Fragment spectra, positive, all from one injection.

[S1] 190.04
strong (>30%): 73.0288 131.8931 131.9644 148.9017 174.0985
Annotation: Reads as inorganic or metal-containing ion. This scan alone may not settle the call. (p = 0.78). Eluted at 12.9 min.

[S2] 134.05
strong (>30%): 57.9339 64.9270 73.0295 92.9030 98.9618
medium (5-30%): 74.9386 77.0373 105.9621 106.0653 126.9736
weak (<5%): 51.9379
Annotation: Reads as inorganic or metal-containing ion. (p = 0.80). Eluted at 12.9 min.

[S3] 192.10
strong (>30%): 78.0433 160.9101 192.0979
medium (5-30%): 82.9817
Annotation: Reads as inorganic or metal-containing ion. This scan alone may not settle the call. (p = 0.78). Eluted at 12.9 min.

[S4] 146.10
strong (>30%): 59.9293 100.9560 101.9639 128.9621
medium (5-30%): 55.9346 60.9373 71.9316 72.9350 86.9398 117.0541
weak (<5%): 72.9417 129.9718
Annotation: Reads as inorganic or metal-containing ion. (p = 0.80). Eluted at 12.9 min.

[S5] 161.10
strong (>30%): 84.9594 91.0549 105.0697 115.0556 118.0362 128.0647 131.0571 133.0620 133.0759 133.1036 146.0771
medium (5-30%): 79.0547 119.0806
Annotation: Unassigned. Eluted at 12.9 min.

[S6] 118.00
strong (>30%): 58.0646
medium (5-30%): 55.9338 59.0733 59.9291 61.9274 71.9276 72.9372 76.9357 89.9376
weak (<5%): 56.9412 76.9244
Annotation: Reads as inorganic or metal-containing ion. (p = 0.80). Eluted at 12.9 min.

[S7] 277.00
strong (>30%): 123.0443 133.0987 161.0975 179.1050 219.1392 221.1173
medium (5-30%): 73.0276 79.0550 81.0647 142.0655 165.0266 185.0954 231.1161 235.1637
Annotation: Small ions: 123.0443 C7H7O2+. Eluted at 12.9 min.

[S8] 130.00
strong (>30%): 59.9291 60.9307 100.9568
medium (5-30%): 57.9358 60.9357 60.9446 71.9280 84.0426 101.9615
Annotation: Reads as inorganic or metal-containing ion. (p = 0.80). Eluted at 12.9 min.

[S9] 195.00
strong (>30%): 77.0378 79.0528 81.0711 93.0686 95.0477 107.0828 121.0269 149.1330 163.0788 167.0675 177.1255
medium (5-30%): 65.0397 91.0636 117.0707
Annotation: Unassigned. Eluted at 12.9 min.

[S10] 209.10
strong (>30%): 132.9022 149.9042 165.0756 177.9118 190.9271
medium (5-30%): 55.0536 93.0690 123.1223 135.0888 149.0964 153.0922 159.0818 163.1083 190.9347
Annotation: Reads as inorganic or metal-containing ion. This scan alone may not settle the call. (p = 0.78). Eluted at 12.9 min.

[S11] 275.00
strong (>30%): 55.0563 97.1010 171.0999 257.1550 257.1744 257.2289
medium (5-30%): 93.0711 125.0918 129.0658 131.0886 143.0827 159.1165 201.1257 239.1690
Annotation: No annotation. Eluted at 12.9 min.

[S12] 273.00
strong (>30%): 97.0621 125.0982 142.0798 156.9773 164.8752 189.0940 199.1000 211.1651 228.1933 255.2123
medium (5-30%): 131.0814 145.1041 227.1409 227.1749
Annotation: Reads as inorganic or metal-containing ion. This scan alone may not settle the call. (p = 0.78). Eluted at 12.9 min.

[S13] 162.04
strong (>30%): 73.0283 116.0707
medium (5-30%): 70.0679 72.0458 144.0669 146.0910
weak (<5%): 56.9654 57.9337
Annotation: Small ions: 73.0283 C3H5O2+. Eluted at 12.9 min.

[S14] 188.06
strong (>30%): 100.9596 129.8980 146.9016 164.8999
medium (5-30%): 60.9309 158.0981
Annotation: Reads as inorganic or metal-containing ion. This scan alone may not settle the call. (p = 0.78). Eluted at 12.9 min.

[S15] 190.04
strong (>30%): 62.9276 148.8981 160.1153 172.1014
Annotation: Reads as inorganic or metal-containing ion. This scan alone may not settle the call. (p = 0.78). Eluted at 12.9 min.

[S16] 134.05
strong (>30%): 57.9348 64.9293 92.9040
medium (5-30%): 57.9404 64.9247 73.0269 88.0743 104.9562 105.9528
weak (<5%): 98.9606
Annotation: Reads as inorganic or metal-containing ion. This scan alone may not settle the call. (p = 0.78). Eluted at 12.9 min.

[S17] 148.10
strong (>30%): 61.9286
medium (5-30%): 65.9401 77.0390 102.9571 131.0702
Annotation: Reads as inorganic or metal-containing ion. This scan alone may not settle the call. (p = 0.78). Eluted at 12.9 min.

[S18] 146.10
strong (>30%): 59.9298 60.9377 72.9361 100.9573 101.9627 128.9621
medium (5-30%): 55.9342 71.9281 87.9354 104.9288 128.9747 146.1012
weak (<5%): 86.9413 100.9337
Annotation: Reads as inorganic or metal-containing ion. (p = 0.80). Eluted at 12.9 min.

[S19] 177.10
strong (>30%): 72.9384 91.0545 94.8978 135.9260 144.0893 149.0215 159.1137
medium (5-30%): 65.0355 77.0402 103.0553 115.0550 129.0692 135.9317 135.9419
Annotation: Unassigned. Eluted at 12.9 min.

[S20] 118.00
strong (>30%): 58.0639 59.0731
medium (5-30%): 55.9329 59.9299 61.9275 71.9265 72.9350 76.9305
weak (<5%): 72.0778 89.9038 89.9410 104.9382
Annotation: Reads as inorganic or metal-containing ion. (p = 0.80). Eluted at 12.9 min.

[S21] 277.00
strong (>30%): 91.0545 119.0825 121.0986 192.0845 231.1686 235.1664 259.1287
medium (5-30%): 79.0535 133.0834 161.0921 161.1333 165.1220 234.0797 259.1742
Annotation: Small ions: 91.0545 C7H7+. Eluted at 12.9 min.

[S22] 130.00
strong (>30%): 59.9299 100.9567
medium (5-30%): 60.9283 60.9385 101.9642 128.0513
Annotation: Reads as inorganic or metal-containing ion. (p = 0.80). Eluted at 12.9 min.

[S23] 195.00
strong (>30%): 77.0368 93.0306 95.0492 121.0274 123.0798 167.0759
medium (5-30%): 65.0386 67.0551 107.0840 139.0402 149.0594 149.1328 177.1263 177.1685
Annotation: Unknown. Eluted at 12.9 min.

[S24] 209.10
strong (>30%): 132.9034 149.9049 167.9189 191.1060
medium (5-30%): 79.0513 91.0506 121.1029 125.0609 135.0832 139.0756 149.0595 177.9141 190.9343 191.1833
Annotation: Reads as inorganic or metal-containing ion. This scan alone may not settle the call. (p = 0.78). Eluted at 12.9 min.

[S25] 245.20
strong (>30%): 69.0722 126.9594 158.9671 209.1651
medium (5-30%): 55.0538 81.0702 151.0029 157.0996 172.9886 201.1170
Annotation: Reads as inorganic or metal-containing ion. This scan alone may not settle the call. (p = 0.78). Eluted at 12.9 min.

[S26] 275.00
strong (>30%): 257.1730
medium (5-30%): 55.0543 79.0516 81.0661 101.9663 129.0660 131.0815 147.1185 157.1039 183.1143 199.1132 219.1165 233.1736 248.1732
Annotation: Small ions: 55.0543 C4H7+. Eluted at 12.9 min.

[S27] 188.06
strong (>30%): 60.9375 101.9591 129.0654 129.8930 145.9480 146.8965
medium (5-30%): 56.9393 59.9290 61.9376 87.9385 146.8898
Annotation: Reads as inorganic or metal-containing ion. (p = 0.80). Eluted at 13.0 min.

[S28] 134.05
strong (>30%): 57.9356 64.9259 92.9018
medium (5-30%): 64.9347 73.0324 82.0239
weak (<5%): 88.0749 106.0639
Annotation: Reads as inorganic or metal-containing ion. This scan alone may not settle the call. (p = 0.78). Eluted at 13.0 min.

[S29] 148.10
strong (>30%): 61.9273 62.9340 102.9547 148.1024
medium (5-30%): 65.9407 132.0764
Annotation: Reads as inorganic or metal-containing ion. (p = 0.80). Eluted at 13.0 min.

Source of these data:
Source: Mus musculus
Mass spectrometer: ABI Sciex 5600 TripleTOF
Treatment: none (chow diet)
Genotype: Ahr heterozygous (Ahr+/-)
Material: serum
Run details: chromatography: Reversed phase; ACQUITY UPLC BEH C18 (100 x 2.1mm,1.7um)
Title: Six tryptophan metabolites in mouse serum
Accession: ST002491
